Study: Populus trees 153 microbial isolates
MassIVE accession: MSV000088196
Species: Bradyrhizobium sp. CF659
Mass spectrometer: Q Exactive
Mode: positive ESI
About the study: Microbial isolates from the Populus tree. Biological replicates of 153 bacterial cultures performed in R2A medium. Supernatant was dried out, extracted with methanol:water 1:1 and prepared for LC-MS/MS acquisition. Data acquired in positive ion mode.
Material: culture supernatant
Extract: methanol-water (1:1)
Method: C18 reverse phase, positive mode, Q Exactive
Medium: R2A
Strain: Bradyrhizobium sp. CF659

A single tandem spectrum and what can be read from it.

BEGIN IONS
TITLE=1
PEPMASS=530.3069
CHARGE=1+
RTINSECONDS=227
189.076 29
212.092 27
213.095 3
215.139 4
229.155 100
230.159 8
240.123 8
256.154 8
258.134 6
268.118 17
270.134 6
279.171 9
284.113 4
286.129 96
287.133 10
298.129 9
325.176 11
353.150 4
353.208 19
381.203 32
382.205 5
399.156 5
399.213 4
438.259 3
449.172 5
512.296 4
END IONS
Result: Best ion formula, uncertain: C25H44N3O9+. Estimated probability 0.52.
Fragment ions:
  m/z 189.076 C8H13O5+
  m/z 212.092 C10H14NO4+
  m/z 215.139 C10H19N2O3+
  m/z 229.155 C11H21N2O3+
  m/z 240.123 C12H18NO4+
  m/z 256.154 C13H22NO4+
  m/z 258.134 C12H20NO5+
  m/z 268.118 C13H18NO5+
  m/z 270.134 C13H20NO5+
  m/z 279.171 C15H23N2O3+
  m/z 286.129 C13H20NO6+
  m/z 298.129 C14H20NO6+
  m/z 325.176 C16H25N2O5+
  m/z 353.208 C18H29N2O5+
  m/z 381.203 C19H29N2O6+
  m/z 399.213 C19H31N2O7+
  m/z 512.296 C25H42N3O8+ (H2O lost)
